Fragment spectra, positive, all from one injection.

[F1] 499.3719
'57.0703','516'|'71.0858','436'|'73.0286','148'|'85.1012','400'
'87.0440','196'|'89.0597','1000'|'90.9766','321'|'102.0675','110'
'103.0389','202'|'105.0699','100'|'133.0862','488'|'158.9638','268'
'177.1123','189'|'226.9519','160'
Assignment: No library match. Formula: undetermined. Small ions: 133.0862 C6H13O3+, 105.0699 C8H9+, 103.0389 C4H7O3+, 89.0597 C4H9O2+, 87.0440 C4H7O2+, 85.1012 C6H13+, 73.0286 C3H5O2+, 71.0858 C5H11+, 57.0703 C4H9+. Possible markers: 133.0862 (polyethylene glycol unit), 89.0597 (polyethylene glycol unit). RT = 6.0 min

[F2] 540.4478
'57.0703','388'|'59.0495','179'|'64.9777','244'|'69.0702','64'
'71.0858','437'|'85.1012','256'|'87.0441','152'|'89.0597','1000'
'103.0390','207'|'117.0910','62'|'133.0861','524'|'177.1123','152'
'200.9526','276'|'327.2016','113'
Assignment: [M+NH4]+ of C28H58O8; a weak lead is CCCCCCCCCCCCCCOCCOCCOCCOCCOCCOCCOCCO or something close to it. RT = 6.3 min.
Peak assignments: 57.0703 = C4H9+ | 59.0495 = C3H7O+ | 69.0702 = C5H9+ | 71.0858 = C5H11+ | 85.1012 = C6H13+ | 87.0441 = C4H7O2+ | 103.0390 = C4H7O3+ | 117.0910 = C6H13O2+ | 327.2016 = C14H31O8+
Structure candidates for C28H58O8 [M+NH4]+, most likely first: CCCCCCCCCCCCCCOCCOCCOCCOCCOCCOCCOCCO (0.61) | something else (0.39)

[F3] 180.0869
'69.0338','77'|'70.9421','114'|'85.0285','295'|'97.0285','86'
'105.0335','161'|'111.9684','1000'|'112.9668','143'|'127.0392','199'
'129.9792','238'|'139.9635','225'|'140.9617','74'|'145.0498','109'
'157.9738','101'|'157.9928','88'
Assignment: Best ion formula, uncertain: C6H14NO5+. Much of the strong signal is not assigned to this ion. RT = 9.0 min

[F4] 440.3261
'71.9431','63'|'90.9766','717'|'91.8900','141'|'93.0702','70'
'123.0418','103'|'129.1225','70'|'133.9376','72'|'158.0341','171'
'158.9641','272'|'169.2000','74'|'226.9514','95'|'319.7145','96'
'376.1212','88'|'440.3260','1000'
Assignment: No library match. Formula: undetermined. Small ions: 93.0702 C7H9+. RT = 6.9 min

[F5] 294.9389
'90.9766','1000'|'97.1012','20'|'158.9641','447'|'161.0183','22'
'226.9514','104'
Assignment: Likely inorganic or metal-containing ion. RT = 7.6 min

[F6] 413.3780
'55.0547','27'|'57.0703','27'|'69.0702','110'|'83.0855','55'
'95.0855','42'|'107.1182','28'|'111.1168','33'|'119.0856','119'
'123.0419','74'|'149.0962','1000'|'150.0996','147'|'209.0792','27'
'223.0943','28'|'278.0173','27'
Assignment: C29H49O+; most likely C29H48O as [M+H]+. No structure assigned. RT = 7.0 min.
Peak assignments: 69.0702 = C5H9+ | 83.0855 = C6H11+ | 95.0855 = C7H11+ | 119.0856 = C9H11+ | 149.0962 = C10H13O+
Structure candidates for C29H48O [M+H]+, most likely first: CC(C)=CCCC(C)CCCC(C)CCCC1(C)CCc2c(C)cc(C)c(C)c2O1 (in silico) (0.10) | something else (0.90)

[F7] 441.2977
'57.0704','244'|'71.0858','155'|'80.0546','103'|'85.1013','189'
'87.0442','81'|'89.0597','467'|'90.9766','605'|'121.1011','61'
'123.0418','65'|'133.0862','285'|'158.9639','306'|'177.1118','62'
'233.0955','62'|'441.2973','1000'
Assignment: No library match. Formula: undetermined. Small ions: 133.0862 C6H13O3+, 121.1011 C9H13+, 89.0597 C4H9O2+, 87.0442 C4H7O2+, 85.1013 C6H13+, 71.0858 C5H11+, 57.0704 C4H9+. Possible markers: 133.0862 (polyethylene glycol unit), 89.0597 (polyethylene glycol unit). RT = 5.8 min

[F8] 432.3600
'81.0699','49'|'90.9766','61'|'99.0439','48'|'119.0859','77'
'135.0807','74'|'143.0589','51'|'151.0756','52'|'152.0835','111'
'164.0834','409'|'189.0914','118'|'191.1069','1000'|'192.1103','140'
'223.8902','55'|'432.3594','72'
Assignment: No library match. Formula candidates: C24H51NO3P+ 0.20; C26H46N3O2+ 0.09. Small ions: 151.0756 C9H11O2+, 135.0807 C9H11O+, 119.0859 C9H11+. RT = 7.6 min

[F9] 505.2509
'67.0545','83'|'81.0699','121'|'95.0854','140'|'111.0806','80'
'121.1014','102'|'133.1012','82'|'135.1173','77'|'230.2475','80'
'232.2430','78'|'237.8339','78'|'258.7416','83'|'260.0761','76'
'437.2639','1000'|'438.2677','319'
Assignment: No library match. Formula: undetermined. Small ions: 135.1173 C10H15+, 133.1012 C10H13+, 121.1014 C9H13+, 111.0806 C7H11O+, 95.0854 C7H11+, 81.0699 C6H9+, 67.0545 C5H7+. RT = 4.9 min

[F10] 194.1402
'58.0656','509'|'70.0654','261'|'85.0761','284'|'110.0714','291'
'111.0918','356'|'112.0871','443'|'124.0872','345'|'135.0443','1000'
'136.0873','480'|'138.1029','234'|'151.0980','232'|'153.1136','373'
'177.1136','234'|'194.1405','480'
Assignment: Best ion formula, uncertain: C9H16N5+. RT = 8.2 min.
Peak assignments: 58.0656 = C3H8N+ | 70.0654 = C4H8N+ | 85.0761 = C4H9N2+ | 110.0714 = C5H8N3+ (C4H8N2 lost) | 111.0918 = C6H11N2+ (C3H5N3 lost) | 112.0871 = C5H10N3+ (C4H6N2 lost) | 124.0872 = C6H10N3+ (C3H6N2 lost) | 136.0873 = C7H10N3+ (C2H6N2 lost) | 138.1029 = C7H12N3+ (C2H4N2 lost) | 151.0980 = C7H11N4+ (C2H5N lost) | 153.1136 = C7H13N4+ (C2H3N lost) | 194.1405 = precursor

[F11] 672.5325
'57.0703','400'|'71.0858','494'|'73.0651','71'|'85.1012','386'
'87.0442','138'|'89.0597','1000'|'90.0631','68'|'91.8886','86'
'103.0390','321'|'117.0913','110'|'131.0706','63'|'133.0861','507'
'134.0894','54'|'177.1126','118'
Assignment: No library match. Formula: undetermined. Small ions: 133.0861 C6H13O3+, 131.0706 C6H11O3+, 117.0913 C6H13O2+, 103.0390 C4H7O3+, 89.0597 C4H9O2+, 87.0442 C4H7O2+, 85.1012 C6H13+, 73.0651 C4H9O+, 71.0858 C5H11+, 57.0703 C4H9+. Possible markers: 133.0861 (polyethylene glycol unit), 89.0597 (polyethylene glycol unit). RT = 6.1 min

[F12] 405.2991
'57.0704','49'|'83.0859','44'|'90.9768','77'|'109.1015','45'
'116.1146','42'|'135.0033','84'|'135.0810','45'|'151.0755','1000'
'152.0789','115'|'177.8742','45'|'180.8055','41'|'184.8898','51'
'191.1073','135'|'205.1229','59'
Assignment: [M+H]+ of C25H40O4; a weak lead is 11'-Carboxy-gamma-chromanol, Cc1c(O)cc2c(c1C)OC(C)(CCCC(C)CCCC(C)CCC(=O)O)CC2 or something close to it. RT = 6.3 min.
Peak assignments: 57.0704 = C4H9+ | 83.0859 = C6H11+ | 109.1015 = C8H13+ | 135.0810 = C9H11O+ | 151.0755 = C9H11O2+ | 191.1073 = C12H15O2+ | 205.1229 = C13H17O2+
Structure candidates for C25H40O4 [M+H]+, most likely first: 11'-Carboxy-gamma-chromanol, Cc1c(O)cc2c(c1C)OC(C)(CCCC(C)CCCC(C)CCC(=O)O)CC2 (0.64) | something else (0.36)

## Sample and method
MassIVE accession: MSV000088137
